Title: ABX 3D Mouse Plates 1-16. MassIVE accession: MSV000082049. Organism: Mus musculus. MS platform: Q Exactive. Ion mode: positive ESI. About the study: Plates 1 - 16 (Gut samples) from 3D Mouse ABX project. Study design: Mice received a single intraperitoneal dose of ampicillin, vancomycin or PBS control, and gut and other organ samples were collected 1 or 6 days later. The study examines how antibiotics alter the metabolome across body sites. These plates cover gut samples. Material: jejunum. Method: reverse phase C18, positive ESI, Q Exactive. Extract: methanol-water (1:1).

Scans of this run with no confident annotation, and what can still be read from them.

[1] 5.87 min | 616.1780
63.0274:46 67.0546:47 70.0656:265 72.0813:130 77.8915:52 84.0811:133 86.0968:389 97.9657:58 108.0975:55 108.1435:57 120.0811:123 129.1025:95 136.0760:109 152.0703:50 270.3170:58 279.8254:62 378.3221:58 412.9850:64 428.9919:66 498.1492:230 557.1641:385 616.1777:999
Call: Small ions: 136.0760 C8H10NO+, 129.1025 C6H13N2O+, 120.0811 C8H10N+, 86.0968 C5H12N+, 84.0811 C5H10N+, 72.0813 C4H10N+, 70.0656 C4H8N+, 67.0546 C5H7+. Formula candidates: C28H30N3O13+ (score 0.17, explains 67%).

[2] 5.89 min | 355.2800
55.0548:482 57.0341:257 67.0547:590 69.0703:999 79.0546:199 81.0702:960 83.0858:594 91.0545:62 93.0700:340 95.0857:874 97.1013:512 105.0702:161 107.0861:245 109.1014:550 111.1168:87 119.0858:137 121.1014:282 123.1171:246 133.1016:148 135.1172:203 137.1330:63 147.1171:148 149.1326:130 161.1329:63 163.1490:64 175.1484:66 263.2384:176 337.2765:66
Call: Small ions: 163.1490 C12H19+, 149.1326 C11H17+, 147.1171 C11H15+, 137.1330 C10H17+, 135.1172 C10H15+, 133.1016 C10H13+, 123.1171 C9H15+, 121.1014 C9H13+, 119.0858 C9H11+, 111.1168 C8H15+, 109.1014 C8H13+, 107.0861 C8H11+, 105.0702 C8H9+, 97.1013 C7H13+, 95.0857 C7H11+, 93.0700 C7H9+, 91.0545 C7H7+, 83.0858 C6H11+, 81.0702 C6H9+, 79.0546 C6H7+, 69.0703 C5H9+, 67.0547 C5H7+, 57.0341 C3H5O+, 55.0548 C4H7+.

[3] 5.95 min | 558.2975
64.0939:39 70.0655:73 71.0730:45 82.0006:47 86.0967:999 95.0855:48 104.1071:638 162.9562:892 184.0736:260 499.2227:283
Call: Best ion formula, uncertain: C26H50KNO7P+. A better scan would help confirm this.
Assigned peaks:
499.2227 C23H41KO7P+
162.9562 C2H5KO4P+
104.1071 C5H14NO+
95.0855 C7H11+
86.0967 C5H12N+
70.0655 C4H8N+

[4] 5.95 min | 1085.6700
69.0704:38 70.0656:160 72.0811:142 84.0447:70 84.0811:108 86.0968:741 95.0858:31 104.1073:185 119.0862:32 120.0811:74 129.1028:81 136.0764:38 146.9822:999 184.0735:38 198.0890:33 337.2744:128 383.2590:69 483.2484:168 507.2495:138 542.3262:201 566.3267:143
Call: Small ions: 129.1028 C6H13N2O+, 120.0811 C8H10N+, 104.1073 C5H14NO+, 86.0968 C5H12N+, 84.0811 C5H10N+, 84.0447 C4H6NO+, 72.0811 C4H10N+, 70.0656 C4H8N+.

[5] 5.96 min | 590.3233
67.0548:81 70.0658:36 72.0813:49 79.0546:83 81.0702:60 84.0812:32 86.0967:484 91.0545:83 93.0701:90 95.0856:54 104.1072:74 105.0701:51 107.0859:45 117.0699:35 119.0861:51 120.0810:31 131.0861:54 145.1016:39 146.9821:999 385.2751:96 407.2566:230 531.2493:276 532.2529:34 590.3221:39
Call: A weak lead: LPC 22:6, C30H50NO7P, [M+Na]+.
Assigned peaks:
590.3221 C30H50NNaO7P+ precursor
531.2493 C27H41NaO7P+
385.2751 C25H37O3+
146.9821 C2H5NaO4P+
131.0861 C10H11+
119.0861 C9H11+
107.0859 C8H11+
105.0701 C8H9+
104.1072 C5H14NO+
95.0856 C7H11+
93.0701 C7H9+
91.0545 C7H7+
86.0967 C5H12N+
81.0702 C6H9+
79.0546 C6H7+
72.0813 C4H10N+
67.0548 C5H7+

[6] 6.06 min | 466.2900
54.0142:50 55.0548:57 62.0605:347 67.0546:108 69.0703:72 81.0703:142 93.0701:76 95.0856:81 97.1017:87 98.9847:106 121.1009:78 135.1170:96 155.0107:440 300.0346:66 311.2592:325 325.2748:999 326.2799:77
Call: Small ions: 135.1170 C10H15+, 121.1009 C9H13+, 97.1017 C7H13+, 95.0856 C7H11+, 93.0701 C7H9+, 81.0703 C6H9+, 69.0703 C5H9+, 67.0546 C5H7+, 62.0605 C2H8NO+, 55.0548 C4H7+.

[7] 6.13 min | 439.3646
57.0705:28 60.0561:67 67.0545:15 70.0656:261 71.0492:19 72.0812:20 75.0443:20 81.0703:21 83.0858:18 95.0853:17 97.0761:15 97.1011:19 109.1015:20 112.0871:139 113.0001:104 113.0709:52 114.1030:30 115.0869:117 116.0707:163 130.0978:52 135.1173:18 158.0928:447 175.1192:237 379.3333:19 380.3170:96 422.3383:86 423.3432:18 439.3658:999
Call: A weak lead: FA 18:1 amide of arginine, C24H46N4O3, [M+H]+.
Assigned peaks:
439.3658 C24H47N4O3+ precursor
422.3383 C24H44N3O3+
380.3170 C23H42NO3+
379.3333 C23H43N2O2+
175.1192 C6H15N4O2+
158.0928 C6H12N3O2+
135.1173 C10H15+
130.0978 C5H12N3O+
116.0707 C5H10NO2+
115.0869 C5H11N2O+
114.1030 C5H12N3+
113.0709 C5H9N2O+
112.0871 C5H10N3+
109.1015 C8H13+
97.1011 C7H13+
83.0858 C6H11+
81.0703 C6H9+
75.0443 C3H7O2+
72.0812 C4H10N+
71.0492 C4H7O+
70.0656 C4H8N+
57.0705 C4H9+

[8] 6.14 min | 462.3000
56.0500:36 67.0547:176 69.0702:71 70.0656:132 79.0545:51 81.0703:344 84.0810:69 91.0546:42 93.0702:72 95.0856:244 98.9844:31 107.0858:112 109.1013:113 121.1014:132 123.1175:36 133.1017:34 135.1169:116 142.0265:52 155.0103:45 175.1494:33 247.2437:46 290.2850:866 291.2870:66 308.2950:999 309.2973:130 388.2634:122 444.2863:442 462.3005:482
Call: Likely the lipid LPE O-18:3 (C23H44NO6P, [M+H]+).
Assigned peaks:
462.3005 C23H45NO6P+ precursor
388.2634 C20H39NO4P+
308.2950 C20H38NO+
290.2850 C20H36N+
155.0103 C3H8O5P+
142.0265 C2H9NO4P+
135.1169 C10H15+
121.1014 C9H13+
109.1013 C8H13+
107.0858 C8H11+
95.0856 C7H11+
93.0702 C7H9+
91.0546 C7H7+
84.0810 C5H10N+
81.0703 C6H9+
79.0545 C6H7+
70.0656 C4H8N+
69.0702 C5H9+
67.0547 C5H7+

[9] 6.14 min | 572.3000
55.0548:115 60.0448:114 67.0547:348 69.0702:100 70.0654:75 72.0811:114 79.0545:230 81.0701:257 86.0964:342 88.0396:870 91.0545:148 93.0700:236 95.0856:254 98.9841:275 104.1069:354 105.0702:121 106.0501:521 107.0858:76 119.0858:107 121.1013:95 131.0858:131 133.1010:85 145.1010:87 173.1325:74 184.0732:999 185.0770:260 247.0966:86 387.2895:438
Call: A weak lead: LPS 22:5, C28H46NO9P, [M+H]+.
Assigned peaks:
387.2895 C25H39O3+
247.0966 C14H15O4+
184.0732 C5H15NO4P+
173.1325 C13H17+
145.1010 C11H13+
133.1010 C10H13+
131.0858 C10H11+
121.1013 C9H13+
119.0858 C9H11+
107.0858 C8H11+
106.0501 C3H8NO3+
105.0702 C8H9+
104.1069 C5H14NO+
98.9841 H4O4P+
95.0856 C7H11+
93.0700 C7H9+
91.0545 C7H7+
88.0396 C3H6NO2+
86.0964 C5H12N+
81.0701 C6H9+
79.0545 C6H7+
72.0811 C4H10N+
70.0654 C4H8N+
69.0702 C5H9+
67.0547 C5H7+
60.0448 C2H6NO+
55.0548 C4H7+

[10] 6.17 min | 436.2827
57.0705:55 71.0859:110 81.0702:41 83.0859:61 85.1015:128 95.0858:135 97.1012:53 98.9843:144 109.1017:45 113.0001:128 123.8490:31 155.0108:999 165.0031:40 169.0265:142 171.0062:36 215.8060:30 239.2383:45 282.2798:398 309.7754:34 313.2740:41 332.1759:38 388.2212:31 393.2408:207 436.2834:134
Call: Likely the lipid LPE 16:0 (C21H44NO7P, [M+H-H2O]+).
Assigned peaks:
436.2834 C21H43NO6P+ precursor
393.2408 C19H38O6P+
313.2740 C19H37O3+
282.2798 C18H36NO+
239.2383 C16H31O+
169.0265 C4H10O5P+
155.0108 C3H8O5P+
113.0001 CH6O4P+
109.1017 C8H13+
98.9843 H4O4P+
97.1012 C7H13+
95.0858 C7H11+
85.1015 C6H13+
83.0859 C6H11+
81.0702 C6H9+
71.0859 C5H11+
57.0705 C4H9+

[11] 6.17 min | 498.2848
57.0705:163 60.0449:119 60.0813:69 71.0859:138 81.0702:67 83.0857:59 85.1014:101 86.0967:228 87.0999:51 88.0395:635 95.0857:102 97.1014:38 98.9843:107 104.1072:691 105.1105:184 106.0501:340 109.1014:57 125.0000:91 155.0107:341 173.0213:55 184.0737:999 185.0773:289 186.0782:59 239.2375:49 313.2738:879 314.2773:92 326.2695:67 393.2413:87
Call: A weak lead: LPS 16:0, C22H44NO9P, [M+H]+.
Assigned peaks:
393.2413 C19H38O6P+
326.2695 C19H36NO3+
313.2738 C19H37O3+
239.2375 C16H31O+
184.0737 C5H15NO4P+
173.0213 C3H10O6P+
155.0107 C3H8O5P+
125.0000 C2H6O4P+
109.1014 C8H13+
106.0501 C3H8NO3+
104.1072 C5H14NO+
98.9843 H4O4P+
95.0857 C7H11+
88.0395 C3H6NO2+
86.0967 C5H12N+
85.1014 C6H13+
83.0857 C6H11+
81.0702 C6H9+
71.0859 C5H11+
60.0813 C3H10N+
60.0449 C2H6NO+
57.0705 C4H9+

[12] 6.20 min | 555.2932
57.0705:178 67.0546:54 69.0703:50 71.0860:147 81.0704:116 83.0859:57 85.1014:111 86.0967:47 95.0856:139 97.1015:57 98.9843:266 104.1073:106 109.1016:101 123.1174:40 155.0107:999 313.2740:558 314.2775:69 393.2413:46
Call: Likely the lipid LPI 16:0 (C25H49O12P, [M+H-H2O]+).
Assigned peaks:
393.2413 C19H38O6P+
313.2740 C19H37O3+
155.0107 C3H8O5P+
123.1174 C9H15+
109.1016 C8H13+
98.9843 H4O4P+
97.1015 C7H13+
95.0856 C7H11+
85.1014 C6H13+
83.0859 C6H11+
81.0704 C6H9+
71.0860 C5H11+
69.0703 C5H9+
67.0546 C5H7+
57.0705 C4H9+

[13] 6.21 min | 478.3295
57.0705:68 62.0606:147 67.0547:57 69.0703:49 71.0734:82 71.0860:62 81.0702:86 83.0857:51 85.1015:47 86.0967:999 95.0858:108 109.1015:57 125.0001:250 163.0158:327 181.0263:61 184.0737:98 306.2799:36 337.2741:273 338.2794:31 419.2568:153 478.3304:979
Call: Likely the lipid LPC 16:0 (C24H50NO7P, [M+H-H2O]+).
Assigned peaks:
478.3304 C24H49NO6P+ precursor
419.2568 C21H40O6P+
337.2741 C21H37O3+
184.0737 C5H15NO4P+
181.0263 C5H10O5P+
163.0158 C5H8O4P+
125.0001 C2H6O4P+
109.1015 C8H13+
95.0858 C7H11+
86.0967 C5H12N+
85.1015 C6H13+
83.0857 C6H11+
81.0702 C6H9+
71.0860 C5H11+
69.0703 C5H9+
67.0547 C5H7+
62.0606 C2H8NO+
57.0705 C4H9+

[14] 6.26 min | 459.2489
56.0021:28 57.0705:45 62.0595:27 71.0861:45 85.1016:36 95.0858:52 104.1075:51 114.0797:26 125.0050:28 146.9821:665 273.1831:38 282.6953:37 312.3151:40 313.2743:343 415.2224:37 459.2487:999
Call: Best ion formula, uncertain: C21H41NaO7P+. Class: Glycerophospholipids.
Ranked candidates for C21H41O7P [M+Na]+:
12% CCCCCCCCCCCCCCCC(=O)OCC(O)COP1(=O)OCCO1 (in silico)
88% something else
Assigned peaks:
459.2487 C21H41NaO7P+ precursor
415.2224 C19H37NaO6P+
313.2743 C19H37O3+
146.9821 C2H5NaO4P+
95.0858 C7H11+
85.1016 C6H13+
71.0861 C5H11+
57.0705 C4H9+

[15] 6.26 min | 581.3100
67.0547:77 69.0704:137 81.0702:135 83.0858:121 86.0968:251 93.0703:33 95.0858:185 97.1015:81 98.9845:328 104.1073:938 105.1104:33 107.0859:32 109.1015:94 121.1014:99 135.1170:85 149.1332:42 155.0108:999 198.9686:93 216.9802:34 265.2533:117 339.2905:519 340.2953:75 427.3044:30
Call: Small ions: 135.1170 C10H15+, 121.1014 C9H13+, 109.1015 C8H13+, 104.1073 C5H14NO+, 97.1015 C7H13+, 95.0858 C7H11+, 86.0968 C5H12N+, 83.0858 C6H11+, 81.0702 C6H9+, 69.0704 C5H9+, 67.0547 C5H7+.

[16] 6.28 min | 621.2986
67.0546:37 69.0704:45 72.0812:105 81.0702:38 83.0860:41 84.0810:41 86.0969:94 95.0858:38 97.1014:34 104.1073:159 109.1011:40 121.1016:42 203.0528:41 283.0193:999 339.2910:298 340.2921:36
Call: Ion C27H51NaO12P+, likely [M+Na]+ of C27H51O12P; structure open. Class: Glycerophospholipids. A better scan would help confirm this.
Assigned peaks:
339.2910 C21H39O3+
283.0193 C6H13NaO9P+
203.0528 C6H12NaO6+
121.1016 C9H13+
83.0860 C6H11+
69.0704 C5H9+

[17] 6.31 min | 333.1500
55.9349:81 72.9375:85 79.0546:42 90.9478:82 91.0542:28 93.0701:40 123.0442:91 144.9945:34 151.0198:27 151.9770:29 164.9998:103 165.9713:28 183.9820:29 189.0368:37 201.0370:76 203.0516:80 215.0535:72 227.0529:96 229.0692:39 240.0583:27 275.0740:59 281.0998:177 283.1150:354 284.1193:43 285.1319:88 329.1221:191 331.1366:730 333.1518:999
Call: Small ions: 123.0442 C7H7O2+, 93.0701 C7H9+, 79.0546 C6H7+.

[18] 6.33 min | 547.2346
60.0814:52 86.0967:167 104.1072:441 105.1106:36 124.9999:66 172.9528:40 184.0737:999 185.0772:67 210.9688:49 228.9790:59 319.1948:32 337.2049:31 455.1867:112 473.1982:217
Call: Small ions: 104.1072 C5H14NO+, 86.0967 C5H12N+, 60.0814 C3H10N+.

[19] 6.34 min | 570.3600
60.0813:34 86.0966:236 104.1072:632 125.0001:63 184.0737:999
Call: Small ions: 104.1072 C5H14NO+, 86.0966 C5H12N+.
